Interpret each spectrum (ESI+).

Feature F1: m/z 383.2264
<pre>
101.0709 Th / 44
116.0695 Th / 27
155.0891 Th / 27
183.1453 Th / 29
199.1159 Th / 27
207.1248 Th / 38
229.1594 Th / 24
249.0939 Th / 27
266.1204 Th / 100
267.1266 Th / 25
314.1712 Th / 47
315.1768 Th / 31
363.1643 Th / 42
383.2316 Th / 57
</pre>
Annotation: Small ions: 116.0695 C5H10NO2+, 101.0709 C4H9N2O+. No formula scored well. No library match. RT 2.3 min.

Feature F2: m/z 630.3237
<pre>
186.1223 Th / 4 "C8H16N3O2+"
217.1181 Th / 4
227.0956 Th / 6
240.1298 Th / 4 "C6H18N5O5+"
241.1511 Th / 4
244.1288 Th / 74
245.1291 Th / 15
359.2100 Th / 4
387.1975 Th / 12
391.1967 Th / 6
485.2618 Th / 4
627.3739 Th / 5
628.3893 Th / 4
630.3247 Th / 100 "C30H44N7O8+ precursor"
</pre>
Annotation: Ion C30H44N7O8+, likely [M+H]+ of C30H43N7O8; structure open. Class: Polypeptides. This scan alone may not settle the call. Estimated probability 0.83. RT 2.4 min.
Possible structures for C30H43N7O8 [M+H]+ (probability): NCCCCC(NC(=O)C1CCC(=O)N1)C(=O)NC(Cc1ccccc1)C(=O)N1CCCC1C(=O)NC(CCC(N)=O)C(=O)O (in silico), p=0.17 | other, p=0.83

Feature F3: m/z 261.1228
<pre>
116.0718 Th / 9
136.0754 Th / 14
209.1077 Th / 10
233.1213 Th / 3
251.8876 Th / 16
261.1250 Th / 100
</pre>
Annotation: Tentative composition C14H17N2O3+. RT 1.4 min.

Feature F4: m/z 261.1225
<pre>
98.0615 Th / 3 "C5H8NO+"
99.0623 Th / 1
107.0530 Th / 3
110.9703 Th / 1
136.0748 Th / 12 "C8H10NO+"
137.0706 Th / 1 "C7H9N2O+"
147.0504 Th / 1
155.0691 Th / 1 "C8H11O3+"
155.0845 Th / 2 "C12H11+"
160.0699 Th / 1
167.0823 Th / 1 "C8H11N2O2+ (C6H6O lost)"
233.1176 Th / 2
255.1236 Th / 1
261.1228 Th / 100 "C14H17N2O3+ precursor"
</pre>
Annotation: [M+H]+ of C14H16N2O3; a weak lead is cyclo(tyrosyl-prolyl), O=C1NC(Cc2ccc(O)cc2)C(=O)N2CCCC12 or something close to it. Class: Carboxylic acids and derivatives. Estimated probability 0.60. RT 2.0 min.
Possible structures for C14H16N2O3 [M+H]+ (probability): cyclo(tyrosyl-prolyl), O=C1NC(Cc2ccc(O)cc2)C(=O)N2CCCC12, p=0.39 | other, p=0.61

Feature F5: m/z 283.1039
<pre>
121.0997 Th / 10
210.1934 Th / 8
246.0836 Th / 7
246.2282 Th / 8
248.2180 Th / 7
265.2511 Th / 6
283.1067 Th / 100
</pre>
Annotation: Ion formula C14H16N2NaO3+; adduct and structure open. This ion alone may not settle the call. RT 2.0 min.

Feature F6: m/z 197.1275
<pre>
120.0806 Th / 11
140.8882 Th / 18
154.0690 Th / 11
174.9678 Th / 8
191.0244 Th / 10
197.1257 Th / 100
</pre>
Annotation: Tentative composition C10H17N2O2+. This scan alone may not settle the call. RT 1.7 min.

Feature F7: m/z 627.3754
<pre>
130.0476 Th / 13
197.1171 Th / 15 "C11H17O3+"
211.1443 Th / 20 "C11H19N2O2+"
240.1279 Th / 12 "C6H18N5O5+"
244.1308 Th / 100
264.2126 Th / 9
300.1561 Th / 13
312.1943 Th / 39 "C20H26NO2+"
378.0970 Th / 10
383.2663 Th / 10
387.1868 Th / 8 "C16H27N4O7+"
387.2039 Th / 12
411.2482 Th / 10
624.0280 Th / 15
</pre>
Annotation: Tentative composition C29H51N6O9+. This scan alone may not settle the call. Estimated probability 0.60. RT 2.4 min.
Possible structures for C29H50N6O9 [M+H]+ (probability): CCC(C)C(NC(=O)C1CCCN1C(=O)C(N)C(C)C)C(=O)NC(C(=O)N1CCCC1C(=O)NC(C(=O)O)C(C)O)C(C)O, p=0.11 | other, p=0.89

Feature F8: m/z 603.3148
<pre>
136.0715 Th / 8 "C3H10N3O3+"
138.0865 Th / 3 "C3H12N3O3+"
169.1322 Th / 6 "C9H17N2O+"
179.1133 Th / 3 "C5H15N4O3+"
197.1277 Th / 7 "C10H17N2O2+"
233.1095 Th / 3
244.1278 Th / 64 "C10H18N3O4+"
245.1324 Th / 4
314.1674 Th / 4
403.1543 Th / 3 "C14H23N6O8+"
407.1972 Th / 11 "C24H27N2O4+"
429.2508 Th / 4
457.2310 Th / 4
603.3126 Th / 100 "C29H43N6O8+ precursor"
</pre>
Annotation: Tentative composition C29H43N6O8+. This scan alone may not settle the call. Estimated probability 0.72. RT 2.3 min.
Possible structures for C29H42N6O8 [M+H]+ (probability): CC(C)C(N)C(=O)N1CCCC1C(=O)NC(Cc1ccc(O)cc1)C(=O)N1CCCC1C(=O)NC(CCC(N)=O)C(=O)O, p=0.24 | other, p=0.76

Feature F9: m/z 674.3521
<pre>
227.1017 Th / 17
233.1216 Th / 14 "C8H17N4O4+"
241.0922 Th / 12
244.0959 Th / 25
244.1252 Th / 100 "C5H18N5O6+"
245.1282 Th / 16
261.0844 Th / 14
261.1245 Th / 22
339.2205 Th / 10
403.2236 Th / 14
504.2427 Th / 30
519.2123 Th / 11
672.3155 Th / 10
674.3566 Th / 74
</pre>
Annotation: Ion C32H48N7O9+, likely [M+H]+ of C32H47N7O9; structure open. This scan alone may not settle the call. Estimated probability 0.73. RT 2.4 min.
Possible structures for C32H47N7O9 [M+H]+ (probability): CC(N)C(=O)NC(C(=O)N1CCCC1C(=O)NC(Cc1ccc(O)cc1)C(=O)N1CCCC1C(=O)NC(CCC(N)=O)C(=O)O)C(C)C, p=0.25 | other, p=0.75

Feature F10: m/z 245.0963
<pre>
111.0778 Th / 18
181.0976 Th / 100 "C9H13N2O2+ (CH4OS lost)"
182.0996 Th / 30
</pre>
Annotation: Ion C10H17N2O3S+, likely [M+H]+ of C10H16N2O3S; structure open. This scan alone may not settle the call. Estimated probability 0.77. RT 0.8 min.

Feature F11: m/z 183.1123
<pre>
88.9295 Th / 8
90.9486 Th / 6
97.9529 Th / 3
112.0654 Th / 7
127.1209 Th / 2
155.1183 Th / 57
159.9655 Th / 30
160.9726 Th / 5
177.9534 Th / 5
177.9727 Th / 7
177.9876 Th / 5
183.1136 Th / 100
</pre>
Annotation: Ion formula C9H15N2O2+; adduct and structure open. This scan alone may not settle the call. RT 2.4 min.

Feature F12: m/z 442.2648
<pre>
173.1375 Th / 13 "C7H17N4O+"
198.1253 Th / 8 "C14H16N+"
230.1105 Th / 100
231.1058 Th / 17 "C8H15N4O4+"
244.1129 Th / 13
245.1105 Th / 22 "C10H17N2O5+"
259.0350 Th / 11
317.0947 Th / 16
326.1772 Th / 16
361.0564 Th / 19
442.2671 Th / 20 "C20H36N5O6+ precursor"
</pre>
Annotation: Ion C20H36N5O6+, likely [M+H]+ of C20H35N5O6; structure open. This scan alone may not settle the call. Estimated probability 0.75. RT 1.8 min.
Possible structures for C20H35N5O6 [M+H]+ (probability): CCC(C)C(N)C(=O)NC(C(=O)N1CCCC1C(=O)NC(CC(N)=O)C(=O)O)C(C)C (in silico), p=0.08 | CC(C)CC(N)C(=O)NC(C(=O)N1CCCC1C(=O)NC(CC(N)=O)C(=O)O)C(C)C (in silico), p=0.04 | other, p=0.88

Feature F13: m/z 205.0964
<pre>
146.0609 Th / 9 "C9H8NO+ (C2H5NO lost)"
159.0896 Th / 6 "C10H11N2+ tryptophan immonium"
170.0562 Th / 6
188.0693 Th / 100 "C11H10NO2+ (NH3 lost)"
189.0723 Th / 10
205.0984 Th / 36 "C11H13N2O2+ precursor"
</pre>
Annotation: Likely Tryptophan, NC(Cc1c[nH]c2ccccc12)C(=O)O (C11H12N2O2, [M+H]+). Estimated probability 0.78. RT 1.4 min.
Possible structures for C11H12N2O2 [M+H]+ (probability): Tryptophan, NC(Cc1c[nH]c2ccccc12)C(=O)O, p=0.78 | other, p=0.22

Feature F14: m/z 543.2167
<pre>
162.9465 Th / 11
225.9270 Th / 10
283.1047 Th / 100
284.1056 Th / 47
299.0676 Th / 8
299.9197 Th / 10
349.2289 Th / 9 "C23H29N2O+"
360.9345 Th / 10
453.9288 Th / 6
453.9747 Th / 15
454.9287 Th / 6
502.4994 Th / 10
507.5240 Th / 17
541.2921 Th / 7
</pre>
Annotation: Ion formula C28H32N4NaO6+; adduct and structure open. This scan alone may not settle the call. Estimated probability 0.96. RT 2.0 min.

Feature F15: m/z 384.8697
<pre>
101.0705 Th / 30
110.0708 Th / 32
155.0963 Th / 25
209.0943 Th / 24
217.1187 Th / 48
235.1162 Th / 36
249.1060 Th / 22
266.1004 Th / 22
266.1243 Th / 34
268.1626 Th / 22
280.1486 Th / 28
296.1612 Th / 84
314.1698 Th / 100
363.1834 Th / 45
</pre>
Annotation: Small ions: 101.0705 C4H9N2O+. No formula scored well. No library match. RT 2.3 min.

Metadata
Organism: Staphylococcus aureus
MS platform: maXis
Run details: extract: ethyl acetate/methanol 50/50, SPE Oasis HLB; clinical group: atopic dermatitis; material: bacterial isolate extract
Dataset: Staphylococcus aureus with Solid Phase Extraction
Tags: metabolomics, LC-MS
